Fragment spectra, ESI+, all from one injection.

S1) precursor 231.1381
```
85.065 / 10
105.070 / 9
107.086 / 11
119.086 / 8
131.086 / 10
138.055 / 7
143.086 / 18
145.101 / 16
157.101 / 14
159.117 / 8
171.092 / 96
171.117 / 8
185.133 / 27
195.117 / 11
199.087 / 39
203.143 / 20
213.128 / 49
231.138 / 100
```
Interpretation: Composition C15H19O2+; not identified further. Retention time: 170 s.
Candidates, with the chance of each: parthenolide, C=C1C(=O)OC2C1CCC(C)=CCCC1(C)OC21 as [M+H-H2O]+: 0.30; Dehydrocostus lactone, C=C1C(=O)OC2C1CCC(=C)C1CCC(=C)C12 as [M+H]+: 0.06; other: 0.64
Assigned peaks: 85.065 = C5H9O+; 105.070 = C8H9+; 107.086 = C8H11+; 119.086 = C9H11+; 131.086 = C10H11+; 143.086 = C11H11+; 145.101 = C11H13+; 157.101 = C12H13+; 159.117 = C12H15+; 171.117 = C13H15+; 185.133 = C14H17+; 195.117 = C15H15+; 203.143 = C14H19O+; 213.128 = C15H17O+; 231.138 = precursor

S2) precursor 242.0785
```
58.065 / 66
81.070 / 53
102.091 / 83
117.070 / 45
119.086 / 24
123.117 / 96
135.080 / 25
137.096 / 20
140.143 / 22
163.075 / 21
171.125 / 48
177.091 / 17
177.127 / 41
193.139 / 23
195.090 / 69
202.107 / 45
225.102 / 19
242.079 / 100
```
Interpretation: Small ions: 135.080 C9H11O+, 119.086 C9H11+, 117.070 C9H9+, 102.091 C5H12NO+, 81.070 C6H9+, 58.065 C3H8N+. Retention time: 163 s.

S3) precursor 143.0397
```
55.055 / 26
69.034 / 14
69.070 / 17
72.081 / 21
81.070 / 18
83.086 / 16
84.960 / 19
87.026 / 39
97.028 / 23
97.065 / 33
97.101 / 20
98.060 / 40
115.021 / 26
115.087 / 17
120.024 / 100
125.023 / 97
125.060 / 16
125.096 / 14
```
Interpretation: Small ions: 98.060 C5H8NO+, 97.065 C6H9O+, 81.070 C6H9+, 69.070 C5H9+, 69.034 C4H5O+. Retention time: 154 s.

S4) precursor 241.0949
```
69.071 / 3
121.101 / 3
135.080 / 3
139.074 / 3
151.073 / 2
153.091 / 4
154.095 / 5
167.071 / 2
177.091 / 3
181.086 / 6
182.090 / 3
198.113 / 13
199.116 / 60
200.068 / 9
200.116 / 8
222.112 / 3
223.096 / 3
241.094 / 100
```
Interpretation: Composition C12H14N2NaO2+; not identified further. Another ion of the same compound would help confirm this. Retention time: 152 s.

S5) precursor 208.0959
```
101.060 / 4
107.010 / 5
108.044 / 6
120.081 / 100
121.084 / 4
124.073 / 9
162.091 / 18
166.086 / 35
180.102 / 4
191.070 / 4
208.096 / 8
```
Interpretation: [M+H]+ of C11H13NO3, probably N-acetylphenylalanine, CC(=O)NC(Cc1ccccc1)C(=O)O. Likely class: Carboxylic acids and derivatives. Retention time: 170 s.
Candidates for C11H13NO3 [M+H]+, with the chance of each: N-acetylphenylalanine, CC(=O)NC(Cc1ccccc1)C(=O)O: 0.84; other: 0.16
Assigned peaks: 108.044 = C6H6NO+; 120.081 = C8H10N+ phenylalanine immonium; 162.091 = C10H12NO+; 166.086 = C9H12NO2+; 208.096 = precursor

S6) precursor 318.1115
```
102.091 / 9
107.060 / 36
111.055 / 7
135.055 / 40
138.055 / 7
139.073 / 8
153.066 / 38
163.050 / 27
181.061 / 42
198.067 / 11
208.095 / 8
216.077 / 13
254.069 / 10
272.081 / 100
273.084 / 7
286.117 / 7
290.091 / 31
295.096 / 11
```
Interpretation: Small ions: 153.066 C7H9N2O2+, 138.055 C7H8NO2+, 111.055 C5H7N2O+, 107.060 C6H7N2+, 102.091 C5H12NO+. Retention time: 158 s.

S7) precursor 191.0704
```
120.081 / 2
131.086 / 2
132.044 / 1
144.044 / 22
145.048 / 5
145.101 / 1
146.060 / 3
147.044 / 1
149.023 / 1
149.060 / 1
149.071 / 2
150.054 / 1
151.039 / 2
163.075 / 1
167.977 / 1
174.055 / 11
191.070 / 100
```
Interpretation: Composition C11H11O3+; not identified further. A better scan would help confirm this. Retention time: 155 s.

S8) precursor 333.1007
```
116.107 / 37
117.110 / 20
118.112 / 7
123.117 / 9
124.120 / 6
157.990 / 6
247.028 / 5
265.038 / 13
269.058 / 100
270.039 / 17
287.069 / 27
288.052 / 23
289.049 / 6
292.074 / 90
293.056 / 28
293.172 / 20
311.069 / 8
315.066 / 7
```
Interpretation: Losses from the precursor: C5H8 to 265.038. Small ions: 123.117 C9H15+, 116.107 C6H14NO+. Retention time: 168 s.

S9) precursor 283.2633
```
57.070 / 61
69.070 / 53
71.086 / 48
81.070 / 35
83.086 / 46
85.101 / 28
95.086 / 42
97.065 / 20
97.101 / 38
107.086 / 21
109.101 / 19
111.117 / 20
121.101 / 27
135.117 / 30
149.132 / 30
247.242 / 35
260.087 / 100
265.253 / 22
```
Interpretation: Composition C18H35O2+; not identified further. Likely class: Fatty Acyls. Retention time: 171 s.
Assigned peaks: 57.070 = C4H9+; 69.070 = C5H9+; 71.086 = C5H11+; 81.070 = C6H9+; 83.086 = C6H11+; 85.101 = C6H13+; 95.086 = C7H11+; 97.065 = C6H9O+; 97.101 = C7H13+; 107.086 = C8H11+; 109.101 = C8H13+; 111.117 = C8H15+; 149.132 = C11H17+; 247.242 = C18H31+; 265.253 = C18H33O+

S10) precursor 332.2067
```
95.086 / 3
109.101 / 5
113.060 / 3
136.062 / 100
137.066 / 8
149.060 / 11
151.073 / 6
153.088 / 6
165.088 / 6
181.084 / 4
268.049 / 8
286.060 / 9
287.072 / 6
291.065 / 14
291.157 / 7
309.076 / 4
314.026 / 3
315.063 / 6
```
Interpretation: Tentative composition C16H30NO6+. A better scan would help confirm this. Retention time: 153 s.

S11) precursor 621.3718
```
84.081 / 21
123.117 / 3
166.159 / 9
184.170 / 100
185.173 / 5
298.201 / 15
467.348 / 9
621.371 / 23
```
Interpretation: Small ions: 166.159 C11H20N+, 84.081 C5H10N+. Possible markers: 84.081 (lysine or pipecolate immonium). Retention time: 166 s.

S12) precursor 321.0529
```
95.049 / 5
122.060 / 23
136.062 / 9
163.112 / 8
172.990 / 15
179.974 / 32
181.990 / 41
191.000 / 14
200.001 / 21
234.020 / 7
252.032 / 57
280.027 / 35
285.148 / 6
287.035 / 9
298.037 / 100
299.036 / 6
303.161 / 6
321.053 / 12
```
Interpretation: Likely iron adduct ion: FeC13H17N2O4+. Retention time: 164 s.

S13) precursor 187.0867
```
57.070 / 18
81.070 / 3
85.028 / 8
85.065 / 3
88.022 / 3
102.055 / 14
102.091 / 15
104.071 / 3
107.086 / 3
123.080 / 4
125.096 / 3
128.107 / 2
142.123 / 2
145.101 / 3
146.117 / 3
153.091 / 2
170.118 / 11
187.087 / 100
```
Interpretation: Tentative composition C11H11N2O+. Another ion of the same compound would help confirm this. Retention time: 165 s.

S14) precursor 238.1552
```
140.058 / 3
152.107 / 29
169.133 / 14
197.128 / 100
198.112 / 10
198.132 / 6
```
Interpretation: Tentative composition C12H20N3O2+. Likely class: Carboxylic acids and derivatives. Retention time: 167 s.
Assigned peaks: 152.107 = C9H14NO+; 169.133 = C9H17N2O+; 197.128 = C10H17N2O2+

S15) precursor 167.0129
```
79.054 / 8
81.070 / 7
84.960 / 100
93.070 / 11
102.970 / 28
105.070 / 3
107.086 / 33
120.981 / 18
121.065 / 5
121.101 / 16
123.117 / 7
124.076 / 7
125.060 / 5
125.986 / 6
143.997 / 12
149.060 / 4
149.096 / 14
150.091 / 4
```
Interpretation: Likely calcium adduct ion: CaC5H7N2O2+. A better scan would help confirm this. Retention time: 161 s.

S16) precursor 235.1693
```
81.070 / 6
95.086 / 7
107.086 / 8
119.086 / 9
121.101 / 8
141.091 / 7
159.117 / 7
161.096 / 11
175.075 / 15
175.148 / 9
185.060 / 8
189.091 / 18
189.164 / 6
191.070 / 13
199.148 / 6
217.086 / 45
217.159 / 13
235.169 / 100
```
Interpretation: Composition C15H23O2+; not identified further. Retention time: 159 s.
Candidates for C15H22O2 [M+H]+, with the chance of each: Valerenic acid, CC(=CC1CCC(C)C2CCC(C)=C12)C(=O)O: 0.11; other: 0.89
Assigned peaks: 81.070 = C6H9+; 95.086 = C7H11+; 107.086 = C8H11+; 119.086 = C9H11+; 141.091 = C8H13O2+; 159.117 = C12H15+; 161.096 = C11H13O+; 175.148 = C13H19+; 189.164 = C14H21+; 199.148 = C15H19+; 217.159 = C15H21O+; 235.169 = precursor

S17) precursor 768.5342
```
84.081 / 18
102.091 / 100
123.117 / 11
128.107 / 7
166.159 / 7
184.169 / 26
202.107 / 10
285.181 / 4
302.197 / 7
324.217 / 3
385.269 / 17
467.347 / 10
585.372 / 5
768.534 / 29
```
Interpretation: Small ions: 166.159 C11H20N+, 128.107 C7H14NO+, 123.117 C9H15+, 102.091 C5H12NO+, 84.081 C5H10N+. Possible markers: 84.081 (lysine or pipecolate immonium). Retention time: 167 s.

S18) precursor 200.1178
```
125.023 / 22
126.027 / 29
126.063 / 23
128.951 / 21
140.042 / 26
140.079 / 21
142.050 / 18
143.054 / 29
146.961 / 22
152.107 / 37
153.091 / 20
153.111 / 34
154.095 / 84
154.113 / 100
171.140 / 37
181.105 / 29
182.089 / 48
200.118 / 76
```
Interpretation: Losses from the precursor: CH2O2 to 154.113. Retention time: 165 s.

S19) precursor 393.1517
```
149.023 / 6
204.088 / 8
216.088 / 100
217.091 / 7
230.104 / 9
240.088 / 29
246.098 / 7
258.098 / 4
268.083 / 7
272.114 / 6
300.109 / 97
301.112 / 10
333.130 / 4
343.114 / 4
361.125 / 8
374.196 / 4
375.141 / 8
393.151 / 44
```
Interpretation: Tentatively COC(=O)NC(C(=O)OC)C(O)Cc1c(C)nc2n(C)c3nc[nH]c3c(=O)n12 (C16H20N6O6, [M+H]+). Likely class: Carboxylic acids and derivatives. Retention time: 158 s.
Candidates for C16H20N6O6 [M+H]+, with the chance of each: COC(=O)NC(C(=O)OC)C(O)Cc1c(C)nc2n(C)c3nc[nH]c3c(=O)n12: 0.67; COC(=O)NC(CC(O)c1c(C)nc2n(C)c3nc[nH]c3c(=O)n12)C(=O)OC (in silico): 0.03; other: 0.30
Assigned peaks: 149.023 = C8H5O3+; 204.088 = C9H10N5O+; 216.088 = C10H10N5O+; 230.104 = C11H12N5O+; 240.088 = C12H10N5O+; 246.098 = C11H12N5O2+; 258.098 = C12H12N5O2+; 268.083 = C13H10N5O2+; 272.114 = C13H14N5O2+; 300.109 = C14H14N5O3+; 333.130 = C14H17N6O4+; 361.125 = C15H17N6O5+; 375.141 = C16H19N6O5+; 393.151 = precursor

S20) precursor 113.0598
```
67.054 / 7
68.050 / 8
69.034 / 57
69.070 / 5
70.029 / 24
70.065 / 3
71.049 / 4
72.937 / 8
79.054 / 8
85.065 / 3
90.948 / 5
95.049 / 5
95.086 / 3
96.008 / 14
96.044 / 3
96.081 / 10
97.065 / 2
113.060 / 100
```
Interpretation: Composition C6H9O2+; not identified further. Retention time: 169 s.

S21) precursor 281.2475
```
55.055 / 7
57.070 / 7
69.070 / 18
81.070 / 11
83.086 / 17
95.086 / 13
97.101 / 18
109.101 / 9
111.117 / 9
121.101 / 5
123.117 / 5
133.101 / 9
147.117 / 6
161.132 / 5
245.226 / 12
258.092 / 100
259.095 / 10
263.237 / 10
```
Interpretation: Composition C18H33O2+; not identified further. Some main peaks are unassigned, so the spectrum may be mixed. Retention time: 157 s.

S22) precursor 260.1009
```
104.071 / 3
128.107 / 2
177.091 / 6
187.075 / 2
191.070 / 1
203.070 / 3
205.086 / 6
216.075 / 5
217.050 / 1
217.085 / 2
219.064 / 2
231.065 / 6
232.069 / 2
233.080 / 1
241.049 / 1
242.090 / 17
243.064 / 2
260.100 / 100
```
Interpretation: Losses from the precursor: H2O to 242.090. Small ions: 128.107 C7H14NO+, 104.071 C4H10NO2+. Retention time: 151 s.

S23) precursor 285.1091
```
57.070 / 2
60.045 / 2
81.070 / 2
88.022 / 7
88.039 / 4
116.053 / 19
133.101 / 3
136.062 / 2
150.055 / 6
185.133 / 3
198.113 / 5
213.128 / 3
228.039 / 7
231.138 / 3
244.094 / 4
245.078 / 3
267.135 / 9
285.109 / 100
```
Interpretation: Small ions: 136.062 C5H6N5+, 88.039 C3H6NO2+, 81.070 C6H9+, 60.045 C2H6NO+, 57.070 C4H9+. Retention time: 157 s.

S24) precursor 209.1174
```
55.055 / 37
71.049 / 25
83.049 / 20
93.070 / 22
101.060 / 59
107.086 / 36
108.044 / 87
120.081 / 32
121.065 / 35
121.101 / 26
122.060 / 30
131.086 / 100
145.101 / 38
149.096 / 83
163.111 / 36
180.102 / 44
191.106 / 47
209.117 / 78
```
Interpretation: Losses from the precursor: H2O to 191.106, CH2O2 to 163.111, C2H4O2 to 149.096, CH2O2 + H2O to 145.101. Small ions: 163.111 C11H15O+, 149.096 C10H13O+, 145.101 C11H13+, 131.086 C10H11+, 121.065 C8H9O+, 107.086 C8H11+, 101.060 C5H9O2+, 93.070 C7H9+, 83.049 C5H7O+, 71.049 C4H7O+, 55.055 C4H7+. Retention time: 160 s.

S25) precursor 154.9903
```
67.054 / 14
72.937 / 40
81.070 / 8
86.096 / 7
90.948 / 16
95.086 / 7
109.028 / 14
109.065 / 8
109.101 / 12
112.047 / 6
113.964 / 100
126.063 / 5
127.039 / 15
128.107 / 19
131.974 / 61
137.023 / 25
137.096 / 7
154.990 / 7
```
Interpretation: Likely iron adduct ion: FeC4H7N2O+. Retention time: 158 s.

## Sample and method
Species: Alternaria
Mass spectrometer: Q Exactive
Time: 3 weeks
Extract: ethyl acetate
Method: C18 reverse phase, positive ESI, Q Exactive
Material: fungal culture extract
Data set: Chemical and Genetic Fungal Diversity
MassIVE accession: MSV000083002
